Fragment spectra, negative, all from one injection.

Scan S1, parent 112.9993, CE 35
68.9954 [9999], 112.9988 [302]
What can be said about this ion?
Best ion formula, uncertain: C3HN2O3-. A better scan would help confirm this. Much of the strong signal is not assigned to this ion. The spectrum may be mixed. Eluted at 6.1 min.

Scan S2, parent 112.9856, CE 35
68.9954 [9999] <CF3->, 112.9852 [252] <C2F3O2- (precursor)>
What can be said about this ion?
[M-H]- of C2HF3O2, probably Trifluoroacetic acid, O=C(O)C(F)(F)F. A better scan would help confirm this. Eluted at 6.0 min.
Structure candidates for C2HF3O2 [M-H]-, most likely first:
77% Trifluoroacetic acid, O=C(O)C(F)(F)F
23% other

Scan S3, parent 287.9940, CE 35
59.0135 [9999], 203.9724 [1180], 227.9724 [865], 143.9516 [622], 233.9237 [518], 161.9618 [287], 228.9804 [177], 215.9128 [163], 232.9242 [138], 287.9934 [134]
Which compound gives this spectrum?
Low-mass fragments fit 59.0135 C2H3O2-. Candidate ion formulas, none certain: C8H8N3O5P2- (score 0.10, explains 82%). Eluted at 6.2 min.

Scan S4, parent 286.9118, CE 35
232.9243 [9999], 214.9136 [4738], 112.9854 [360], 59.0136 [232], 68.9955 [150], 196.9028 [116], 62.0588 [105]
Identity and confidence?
Likely inorganic or metal-containing ion. Eluted at 6.0 min.

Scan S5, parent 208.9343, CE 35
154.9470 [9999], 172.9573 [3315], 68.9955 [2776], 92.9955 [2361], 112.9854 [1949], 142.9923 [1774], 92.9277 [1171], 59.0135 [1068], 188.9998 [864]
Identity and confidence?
Neutral losses: HCl to 172.9573. Eluted at 6.1 min.

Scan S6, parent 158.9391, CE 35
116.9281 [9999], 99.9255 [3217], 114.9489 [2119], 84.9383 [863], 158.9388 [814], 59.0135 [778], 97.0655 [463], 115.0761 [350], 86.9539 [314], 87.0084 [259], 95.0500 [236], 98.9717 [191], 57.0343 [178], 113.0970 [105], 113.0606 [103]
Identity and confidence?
Likely inorganic or metal-containing ion. Eluted at 6.1 min.

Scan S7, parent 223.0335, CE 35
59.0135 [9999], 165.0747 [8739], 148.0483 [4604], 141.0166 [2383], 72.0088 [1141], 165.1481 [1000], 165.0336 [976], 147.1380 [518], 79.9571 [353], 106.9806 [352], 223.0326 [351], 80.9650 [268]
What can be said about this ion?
Composition C7H6F3N2O3-; not identified further. Another ion of the same compound would help confirm this. Much of the strong signal is not assigned to this ion. Eluted at 6.1 min.

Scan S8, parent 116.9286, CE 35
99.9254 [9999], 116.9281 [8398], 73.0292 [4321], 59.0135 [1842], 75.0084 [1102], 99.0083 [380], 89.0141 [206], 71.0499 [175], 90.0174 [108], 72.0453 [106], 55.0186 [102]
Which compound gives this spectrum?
Likely inorganic or metal-containing ion. A better scan would help confirm this. The spectrum may be mixed. Eluted at 6.1 min.

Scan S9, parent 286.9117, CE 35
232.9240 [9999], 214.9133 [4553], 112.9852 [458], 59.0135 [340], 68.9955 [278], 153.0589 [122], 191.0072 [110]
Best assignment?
Likely inorganic or metal-containing ion. Eluted at 6.1 min.

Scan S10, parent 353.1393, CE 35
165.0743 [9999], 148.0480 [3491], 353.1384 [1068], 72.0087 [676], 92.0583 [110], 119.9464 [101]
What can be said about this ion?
Low-mass fragments fit 72.0087 C2H2NO2-. Candidate ion formulas, none certain: C13H25N2O7S- (score 0.19, explains 90%). Eluted at 6.0 min.

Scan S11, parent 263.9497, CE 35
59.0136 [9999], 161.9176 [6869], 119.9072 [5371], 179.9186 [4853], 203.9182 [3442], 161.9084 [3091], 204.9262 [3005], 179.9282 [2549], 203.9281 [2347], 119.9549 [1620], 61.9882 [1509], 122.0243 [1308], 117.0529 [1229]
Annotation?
Likely inorganic or metal-containing ion. Eluted at 6.0 min.

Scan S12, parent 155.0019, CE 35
59.0135 [9999] <C2H3O2->, 76.9698 [225], 94.9803 [162]
What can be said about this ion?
Best ion formula, uncertain: C3H7O5S-. The call may need more than this one scan. Eluted at 6.1 min.
Structure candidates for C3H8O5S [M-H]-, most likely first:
45% LLQ, O=S(=O)(O)CC(O)CO
3% 2,2-dihydroxypropane-1-sulfonic acid, CC(O)(O)CS(=O)(=O)O
52% other

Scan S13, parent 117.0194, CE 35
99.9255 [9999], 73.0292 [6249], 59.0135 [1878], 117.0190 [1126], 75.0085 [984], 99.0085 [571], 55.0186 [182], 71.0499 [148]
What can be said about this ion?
Tentatively Succinic acid, O=C(O)CCC(=O)O (C4H6O4, [M-H]-). The spectrum may be mixed. Eluted at 6.1 min.

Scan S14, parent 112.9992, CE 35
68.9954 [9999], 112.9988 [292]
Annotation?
Best ion formula, uncertain: C3HN2O3-. A better scan would help confirm this. Much of the strong signal is not assigned to this ion. The spectrum may be mixed. Eluted at 6.1 min.

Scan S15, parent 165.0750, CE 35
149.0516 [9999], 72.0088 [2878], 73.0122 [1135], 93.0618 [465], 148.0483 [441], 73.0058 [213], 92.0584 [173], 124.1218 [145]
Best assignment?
Composition C9H10NO2-; not identified further. What was isolated is the M+1 isotope of that ion. Eluted at 6.1 min.

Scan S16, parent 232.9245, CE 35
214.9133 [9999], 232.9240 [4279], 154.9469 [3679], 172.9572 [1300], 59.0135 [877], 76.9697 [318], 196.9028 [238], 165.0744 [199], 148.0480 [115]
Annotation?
Likely inorganic or metal-containing ion. Eluted at 6.1 min.

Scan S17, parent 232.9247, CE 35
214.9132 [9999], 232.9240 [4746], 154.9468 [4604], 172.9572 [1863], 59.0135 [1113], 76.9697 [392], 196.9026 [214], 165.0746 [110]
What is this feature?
Likely inorganic or metal-containing ion. Eluted at 6.1 min.

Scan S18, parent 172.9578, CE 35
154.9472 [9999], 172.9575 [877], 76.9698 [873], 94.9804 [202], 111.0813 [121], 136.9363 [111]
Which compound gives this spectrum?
Neutral losses: H2O to 154.9472. Candidate ion formulas, none certain: C5H2ClN2OS- (score 0.23, explains 61%). Eluted at 6.1 min.

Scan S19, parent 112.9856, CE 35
68.9955 [9999] <CF3->, 112.9853 [302] <C2F3O2- (precursor)>
Which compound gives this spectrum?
[M-H]- of C2HF3O2, probably Trifluoroacetic acid, O=C(O)C(F)(F)F. A better scan would help confirm this. Eluted at 6.1 min.
Structure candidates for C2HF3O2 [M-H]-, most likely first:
77% Trifluoroacetic acid, O=C(O)C(F)(F)F
23% other

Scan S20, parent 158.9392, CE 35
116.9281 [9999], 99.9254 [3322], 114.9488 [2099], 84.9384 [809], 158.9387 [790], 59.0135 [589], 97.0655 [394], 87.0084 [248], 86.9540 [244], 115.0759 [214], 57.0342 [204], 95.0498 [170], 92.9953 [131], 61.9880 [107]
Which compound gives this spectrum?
Likely inorganic or metal-containing ion. Eluted at 6.1 min.

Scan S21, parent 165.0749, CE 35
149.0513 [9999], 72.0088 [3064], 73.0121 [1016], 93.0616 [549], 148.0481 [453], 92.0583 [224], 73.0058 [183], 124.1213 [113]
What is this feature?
Composition C9H10NO2-; not identified further. What was isolated is the M+1 isotope of that ion. Eluted at 6.0 min.

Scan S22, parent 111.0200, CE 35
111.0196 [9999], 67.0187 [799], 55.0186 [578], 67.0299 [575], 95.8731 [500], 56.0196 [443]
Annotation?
Composition C4H3N2O2-; not identified further. Eluted at 6.0 min.

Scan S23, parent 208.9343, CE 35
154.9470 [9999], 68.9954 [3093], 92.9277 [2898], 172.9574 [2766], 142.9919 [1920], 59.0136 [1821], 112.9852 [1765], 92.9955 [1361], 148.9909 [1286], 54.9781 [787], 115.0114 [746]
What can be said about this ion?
Neutral losses: HCl to 172.9574. Eluted at 6.0 min.

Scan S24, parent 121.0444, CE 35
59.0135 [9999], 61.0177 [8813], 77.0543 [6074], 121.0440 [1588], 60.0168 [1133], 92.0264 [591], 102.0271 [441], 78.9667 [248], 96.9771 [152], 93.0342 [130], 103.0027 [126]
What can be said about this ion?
Neutral losses: CO2 to 77.0543. Eluted at 6.1 min.

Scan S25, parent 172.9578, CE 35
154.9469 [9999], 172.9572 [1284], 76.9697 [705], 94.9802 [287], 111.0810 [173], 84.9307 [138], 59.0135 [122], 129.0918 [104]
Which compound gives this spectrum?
Likely inorganic or metal-containing ion. Eluted at 6.0 min.

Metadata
Species: Homo sapiens
Instrument: Thermo Orbitrap Fusion Lumos Tribrid
Clinical group: leukemia
Material: pre-infusion CD19 CAR-T cells
Method: HILIC negative mode
Sample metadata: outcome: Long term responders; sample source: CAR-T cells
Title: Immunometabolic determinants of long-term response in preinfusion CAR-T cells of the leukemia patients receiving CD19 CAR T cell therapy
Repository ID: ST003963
